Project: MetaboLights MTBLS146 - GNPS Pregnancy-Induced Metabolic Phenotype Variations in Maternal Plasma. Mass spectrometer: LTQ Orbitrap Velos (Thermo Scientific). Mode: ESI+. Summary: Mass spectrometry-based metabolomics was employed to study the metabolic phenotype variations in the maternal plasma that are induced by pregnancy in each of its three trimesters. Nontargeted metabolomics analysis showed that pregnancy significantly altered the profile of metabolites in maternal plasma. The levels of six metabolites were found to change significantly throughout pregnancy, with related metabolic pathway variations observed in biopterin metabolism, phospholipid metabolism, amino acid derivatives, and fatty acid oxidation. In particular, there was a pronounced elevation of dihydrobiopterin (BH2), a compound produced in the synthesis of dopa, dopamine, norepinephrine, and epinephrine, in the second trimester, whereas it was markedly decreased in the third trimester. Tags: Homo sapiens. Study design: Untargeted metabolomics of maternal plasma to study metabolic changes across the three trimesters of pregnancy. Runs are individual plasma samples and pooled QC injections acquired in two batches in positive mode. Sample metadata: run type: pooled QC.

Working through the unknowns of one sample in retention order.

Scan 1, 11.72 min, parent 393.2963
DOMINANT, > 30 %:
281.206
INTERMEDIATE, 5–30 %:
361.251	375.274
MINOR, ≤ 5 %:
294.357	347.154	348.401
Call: Tentative composition C22H42NaO4+. Another ion of the same compound would help confirm this.
Peaks:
- 281.206: C15H30NaO3+

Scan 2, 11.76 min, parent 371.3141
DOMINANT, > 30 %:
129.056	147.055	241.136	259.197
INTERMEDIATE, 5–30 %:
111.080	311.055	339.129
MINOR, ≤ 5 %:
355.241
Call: Tentative composition C22H43O4+. This scan alone may not settle the call. Much of the strong signal is not assigned to this ion.

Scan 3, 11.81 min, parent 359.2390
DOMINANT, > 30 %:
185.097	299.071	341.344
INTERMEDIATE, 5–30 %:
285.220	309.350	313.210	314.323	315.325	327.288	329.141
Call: Likely siloxane background ion. This scan alone may not settle the call.
